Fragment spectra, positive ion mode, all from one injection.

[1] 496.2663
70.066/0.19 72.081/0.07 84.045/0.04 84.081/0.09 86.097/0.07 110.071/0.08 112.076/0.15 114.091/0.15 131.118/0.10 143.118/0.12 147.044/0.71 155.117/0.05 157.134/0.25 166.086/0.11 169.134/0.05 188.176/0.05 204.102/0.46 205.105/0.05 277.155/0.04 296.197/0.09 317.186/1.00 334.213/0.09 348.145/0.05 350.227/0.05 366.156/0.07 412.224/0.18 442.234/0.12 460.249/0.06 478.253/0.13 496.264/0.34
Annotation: Precursor loses 3 H2O to 442.234. Fragments with one fitting formula: 169.134 C9H17N2O+, 166.086 C9H12NO2+, 157.134 C8H17N2O+, 143.118 C7H15N2O+, 131.118 C6H15N2O+, 114.091 C6H12NO+, 112.076 C6H10NO+, 110.071 C5H8N3+, 86.097 C5H12N+, 84.081 C5H10N+, 72.081 C4H10N+, 70.066 C4H8N+. Possible markers: 70.066 (proline immonium). Tentative formulas, best first: C24H38N3O8+ (score 0.20, explains 100%). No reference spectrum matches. Elutes at 137 s.

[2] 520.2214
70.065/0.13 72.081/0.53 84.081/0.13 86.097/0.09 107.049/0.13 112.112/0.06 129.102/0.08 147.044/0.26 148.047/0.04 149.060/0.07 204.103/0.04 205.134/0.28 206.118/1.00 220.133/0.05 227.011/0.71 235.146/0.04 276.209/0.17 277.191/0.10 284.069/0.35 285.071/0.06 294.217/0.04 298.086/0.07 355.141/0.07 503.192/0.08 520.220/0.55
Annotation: Tentatively Mutant EGFR inhibitor, C=CC(=O)Nc1cc(Nc2ncc(Cl)c(-c3c[nH]c4ccccc34)n2)c(OC)cc1N(C)CCN(C)C or a related isomer (C27H30ClN7O2, [M+H]+). Elutes at 141 s.
Annotated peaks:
  520.220 = C27H31ClN7O2+ (precursor)
  220.133 = C13H18NO2+
  206.118 = C12H16NO2+
  205.134 = C12H17N2O+
  129.102 = C6H13N2O+
  112.112 = C7H14N+
  107.049 = C7H7O+
  86.097 = C5H12N+
  84.081 = C5H10N+
  72.081 = C4H10N+
  70.065 = C4H8N+
Chance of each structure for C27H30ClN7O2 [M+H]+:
  47% Mutant EGFR inhibitor, C=CC(=O)Nc1cc(Nc2ncc(Cl)c(-c3c[nH]c4ccccc34)n2)c(OC)cc1N(C)CCN(C)C
  53% none of these

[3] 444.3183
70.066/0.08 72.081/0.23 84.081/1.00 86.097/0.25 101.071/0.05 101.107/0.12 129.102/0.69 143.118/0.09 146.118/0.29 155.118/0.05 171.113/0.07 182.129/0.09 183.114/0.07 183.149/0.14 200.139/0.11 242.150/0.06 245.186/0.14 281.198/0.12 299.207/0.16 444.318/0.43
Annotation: Ion C21H42N5O5+, likely [M+H]+ of C21H41N5O5; structure open. Elutes at 148 s.
Annotated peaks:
  444.318 = C21H42N5O5+ (precursor)
  299.207 = C14H27N4O3+
  281.198 = C14H25N4O2+
  245.186 = C12H25N2O3+
  242.150 = C11H20N3O3+
  200.139 = C9H18N3O2+
  183.149 = C10H19N2O+
  183.114 = C9H15N2O2+
  182.129 = C9H16N3O+
  171.113 = C8H15N2O2+
  155.118 = C8H15N2O+
  146.118 = C7H16NO2+
  143.118 = C7H15N2O+
  129.102 = C6H13N2O+
  101.107 = C5H13N2+
  101.071 = C4H9N2O+
  86.097 = C5H12N+
  84.081 = C5H10N+
  72.081 = C4H10N+
  70.066 = C4H8N+

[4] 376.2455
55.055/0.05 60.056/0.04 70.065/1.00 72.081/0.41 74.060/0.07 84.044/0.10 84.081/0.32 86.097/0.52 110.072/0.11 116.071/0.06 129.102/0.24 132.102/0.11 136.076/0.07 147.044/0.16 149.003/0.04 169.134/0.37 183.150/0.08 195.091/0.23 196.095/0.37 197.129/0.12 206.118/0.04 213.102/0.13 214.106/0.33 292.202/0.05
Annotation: Fragments with one fitting formula: 169.134 C9H17N2O+, 136.076 C8H10NO+, 132.102 C6H14NO2+, 129.102 C6H13N2O+, 116.071 C5H10NO2+, 110.072 C5H8N3+, 86.097 C5H12N+, 84.081 C5H10N+, 84.044 C4H6NO+, 74.060 C3H8NO+, 72.081 C4H10N+, 70.065 C4H8N+. Possible markers: 86.097 (leucine or isoleucine immonium), 84.081 (lysine or pipecolate immonium), 70.065 (proline immonium). No formula scored well. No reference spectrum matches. Elutes at 150 s.

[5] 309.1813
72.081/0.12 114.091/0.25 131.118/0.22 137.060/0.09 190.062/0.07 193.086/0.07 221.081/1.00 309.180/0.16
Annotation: Tentative composition C16H25N2O4+. Class: Cinnamic acids and derivatives. Elutes at 151 s.
Annotated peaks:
  309.180 = C16H25N2O4+ (precursor)
  221.081 = C12H13O4+ loss of C4H12N2
  193.086 = C11H13O3+
  137.060 = C8H9O2+
  131.118 = C6H15N2O+
  114.091 = C6H12NO+
  72.081 = C4H10N+
Chance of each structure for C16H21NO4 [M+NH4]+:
  30% 1-pyrrolidin-1-yl-3-(3,4,5-trimethoxyphenyl)prop-2-en-1-one, COc1cc(C=CC(=O)N2CCCC2)cc(OC)c1OC
  70% none of these

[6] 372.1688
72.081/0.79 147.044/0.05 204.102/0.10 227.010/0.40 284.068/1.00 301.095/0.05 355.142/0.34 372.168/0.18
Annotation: Tentative composition C17H27ClN3O4+. Elutes at 154 s.
Annotated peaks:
  372.168 = C17H27ClN3O4+ (precursor)
  355.142 = C17H24ClN2O4+ loss of NH3
  301.095 = C13H18ClN2O4+ loss of C4H9N
  284.068 = C13H15ClNO4+ loss of C4H12N2
  227.010 = C10H8ClO4+
  204.102 = C12H14NO2+
  147.044 = C9H7O2+
  72.081 = C4H10N+

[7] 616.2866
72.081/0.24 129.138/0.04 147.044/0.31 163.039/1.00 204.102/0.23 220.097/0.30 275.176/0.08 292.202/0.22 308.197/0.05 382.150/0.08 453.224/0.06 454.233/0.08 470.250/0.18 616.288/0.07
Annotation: Ion C31H42N3O10+, likely [M+H]+ of C31H41N3O10; structure open. Elutes at 156 s.
Annotated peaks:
  616.288 = C31H42N3O10+ (precursor)
  470.250 = C22H36N3O8+
  454.233 = C25H32N3O5+
  453.224 = C22H33N2O8+
  382.150 = C18H24NO8+
  308.197 = C16H26N3O3+
  292.202 = C16H26N3O2+
  275.176 = C16H23N2O2+
  220.097 = C12H14NO3+
  204.102 = C12H14NO2+
  163.039 = C9H7O3+
  147.044 = C9H7O2+
  129.138 = C7H17N2+
  72.081 = C4H10N+

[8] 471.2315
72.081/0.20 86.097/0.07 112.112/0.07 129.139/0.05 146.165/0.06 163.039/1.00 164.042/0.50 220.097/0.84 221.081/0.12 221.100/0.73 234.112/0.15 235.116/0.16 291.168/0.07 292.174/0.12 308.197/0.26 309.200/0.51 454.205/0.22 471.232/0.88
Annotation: Precursor loses NH3 to 454.205. Fragments with one fitting formula: 146.165 C7H20N3+, 129.139 C7H17N2+, 112.112 C7H14N+, 86.097 C5H12N+, 72.081 C4H10N+. No formula scored well. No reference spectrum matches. Elutes at 165 s.

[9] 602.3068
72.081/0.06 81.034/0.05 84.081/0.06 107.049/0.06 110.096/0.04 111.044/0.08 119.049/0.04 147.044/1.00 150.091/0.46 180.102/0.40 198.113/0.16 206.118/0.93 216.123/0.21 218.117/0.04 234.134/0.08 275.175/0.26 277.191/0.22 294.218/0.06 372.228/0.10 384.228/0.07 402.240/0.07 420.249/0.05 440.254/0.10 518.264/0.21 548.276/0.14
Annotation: Precursor loses 3 H2O to 548.276. Tentative formulas, best first: C31H44N3O9+ (score 0.60, explains 100%). Top candidate: [M+H]+ of C31H43N3O9. Assuming C31H44N3O9+: fragment formulas: 548.276 C31H38N3O6+, 518.264 C30H36N3O5+, 440.254 C25H34N3O4+, 420.249 C22H34N3O5+, 402.240 C22H32N3O4+, 384.228 C22H30N3O3+, 372.228 C21H30N3O3+, 294.218 C16H28N3O2+, 277.191 C16H25N2O2+, 275.175 C16H23N2O2+, 234.134 C10H20NO5+, 218.117 C13H16NO2+, 216.123 C10H18NO4+, 206.118 C12H16NO2+, 198.113 C10H16NO3+, 180.102 C10H14NO2+, 150.091 C9H12NO+, 147.044 C9H7O2+, 119.049 C8H7O+, 111.044 C6H7O2+, 110.096 C7H12N+, 107.049 C7H7O+, 84.081 C5H10N+, 81.034 C5H5O+, 72.081 C4H10N+. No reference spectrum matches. Elutes at 169 s.

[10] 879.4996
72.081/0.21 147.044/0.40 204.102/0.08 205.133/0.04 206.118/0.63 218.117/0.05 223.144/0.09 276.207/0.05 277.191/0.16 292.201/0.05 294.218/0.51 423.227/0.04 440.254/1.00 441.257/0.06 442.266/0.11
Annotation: Tentative composition C50H67N6O8+. Elutes at 173 s.
Annotated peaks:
  442.266 = C20H36N5O6+
  440.254 = C25H34N3O4+
  294.218 = C16H28N3O2+
  292.201 = C16H26N3O2+
  277.191 = C16H25N2O2+
  276.207 = C16H26N3O+
  223.144 = C12H19N2O2+
  218.117 = C13H16NO2+
  206.118 = C12H16NO2+
  205.133 = C12H17N2O+
  204.102 = C12H14NO2+
  147.044 = C9H7O2+
  72.081 = C4H10N+

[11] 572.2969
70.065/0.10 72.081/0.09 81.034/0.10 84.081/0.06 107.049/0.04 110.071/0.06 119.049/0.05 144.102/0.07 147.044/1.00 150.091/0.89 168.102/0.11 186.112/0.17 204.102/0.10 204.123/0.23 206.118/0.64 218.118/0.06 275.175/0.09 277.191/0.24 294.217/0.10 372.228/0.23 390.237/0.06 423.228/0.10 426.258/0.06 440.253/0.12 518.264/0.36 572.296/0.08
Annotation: Precursor loses 3 H2O to 518.264, C5H8O4 to 440.253. Fragments with one fitting formula: 150.091 C9H12NO+, 144.102 C7H14NO2+, 110.071 C5H8N3+, 84.081 C5H10N+, 81.034 C5H5O+, 72.081 C4H10N+, 70.065 C4H8N+. Tentative formulas, best first: C30H42N3O8+ (score 0.40, explains 100%). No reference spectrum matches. Elutes at 173 s.

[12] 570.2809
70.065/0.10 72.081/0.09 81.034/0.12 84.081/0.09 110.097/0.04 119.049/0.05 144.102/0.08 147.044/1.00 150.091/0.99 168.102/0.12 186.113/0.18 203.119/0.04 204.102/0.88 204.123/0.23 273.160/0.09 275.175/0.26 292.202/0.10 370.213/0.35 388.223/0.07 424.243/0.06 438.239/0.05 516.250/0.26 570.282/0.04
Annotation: Ion C30H40N3O8+, likely [M+H]+ of C30H39N3O8; structure open. Elutes at 174 s.
Annotated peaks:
  570.282 = C30H40N3O8+ (precursor)
  516.250 = C30H34N3O5+ loss of 3 H2O
  438.239 = C25H32N3O4+
  424.243 = C21H34N3O6+
  388.223 = C21H30N3O4+
  370.213 = C21H28N3O3+
  292.202 = C16H26N3O2+
  275.175 = C16H23N2O2+
  273.160 = C16H21N2O2+
  204.123 = C9H18NO4+
  204.102 = C12H14NO2+
  203.119 = C12H15N2O+
  186.113 = C9H16NO3+
  168.102 = C9H14NO2+
  150.091 = C9H12NO+
  147.044 = C9H7O2+
  144.102 = C7H14NO2+
  119.049 = C8H7O+
  110.097 = C7H12N+
  84.081 = C5H10N+
  81.034 = C5H5O+
  72.081 = C4H10N+
  70.065 = C4H8N+

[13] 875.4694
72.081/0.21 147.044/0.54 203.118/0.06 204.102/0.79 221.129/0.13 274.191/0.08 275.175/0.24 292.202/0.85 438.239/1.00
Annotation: Tentative composition C50H63N6O8+. Elutes at 175 s.
Annotated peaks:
  438.239 = C25H32N3O4+
  292.202 = C16H26N3O2+
  275.175 = C16H23N2O2+
  274.191 = C16H24N3O+
  221.129 = C12H17N2O2+
  204.102 = C12H14NO2+
  203.118 = C12H15N2O+
  147.044 = C9H7O2+
  72.081 = C4H10N+

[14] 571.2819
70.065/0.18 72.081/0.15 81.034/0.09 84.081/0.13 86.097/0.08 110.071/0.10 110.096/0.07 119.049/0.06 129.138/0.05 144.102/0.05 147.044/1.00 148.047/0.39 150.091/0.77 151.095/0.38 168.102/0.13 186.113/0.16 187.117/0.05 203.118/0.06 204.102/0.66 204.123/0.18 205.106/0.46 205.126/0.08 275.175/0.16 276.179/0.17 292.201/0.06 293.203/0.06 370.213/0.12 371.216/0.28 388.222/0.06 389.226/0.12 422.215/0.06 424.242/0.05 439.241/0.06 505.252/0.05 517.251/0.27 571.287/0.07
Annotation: Precursor loses 3 H2O to 517.251. Fragments with one fitting formula: 150.091 C9H12NO+, 144.102 C7H14NO2+, 129.138 C7H17N2+, 110.096 C7H12N+, 110.071 C5H8N3+, 86.097 C5H12N+, 84.081 C5H10N+, 81.034 C5H5O+, 72.081 C4H10N+, 70.065 C4H8N+. Possible markers: 70.065 (proline immonium). No formula scored well. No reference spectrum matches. Elutes at 176 s.

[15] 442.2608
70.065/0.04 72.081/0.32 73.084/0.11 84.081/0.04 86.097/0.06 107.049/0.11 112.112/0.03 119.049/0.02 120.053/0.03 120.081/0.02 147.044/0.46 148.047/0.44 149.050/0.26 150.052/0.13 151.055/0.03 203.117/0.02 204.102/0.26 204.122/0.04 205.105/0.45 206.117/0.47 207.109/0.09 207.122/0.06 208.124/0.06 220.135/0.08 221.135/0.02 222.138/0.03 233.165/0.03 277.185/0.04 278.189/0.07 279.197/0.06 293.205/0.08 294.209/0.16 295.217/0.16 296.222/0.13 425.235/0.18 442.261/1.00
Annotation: Fragments with one fitting formula: 112.112 C7H14N+, 107.049 C7H7O+, 86.097 C5H12N+, 84.081 C5H10N+, 72.081 C4H10N+, 70.065 C4H8N+. No formula scored well. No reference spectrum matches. Elutes at 177 s.

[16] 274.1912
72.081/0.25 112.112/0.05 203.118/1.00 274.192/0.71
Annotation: Ion C16H24N3O+, likely [M+H]+ of C16H23N3O; structure open. Elutes at 178 s.
Annotated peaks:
  274.192 = C16H24N3O+ (precursor)
  203.118 = C12H15N2O+ loss of C4H9N
  112.112 = C7H14N+
  72.081 = C4H10N+
Chance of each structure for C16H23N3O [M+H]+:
  33% 1-(5-tert-butyl-1,3-benzoxazol-2-yl)piperidin-4-amine, CC(C)(C)c1ccc2oc(N3CCC(N)CC3)nc2c1
  67% none of these

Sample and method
Source given for the study: environmental samples
MS platform: Q Exactive
Preparation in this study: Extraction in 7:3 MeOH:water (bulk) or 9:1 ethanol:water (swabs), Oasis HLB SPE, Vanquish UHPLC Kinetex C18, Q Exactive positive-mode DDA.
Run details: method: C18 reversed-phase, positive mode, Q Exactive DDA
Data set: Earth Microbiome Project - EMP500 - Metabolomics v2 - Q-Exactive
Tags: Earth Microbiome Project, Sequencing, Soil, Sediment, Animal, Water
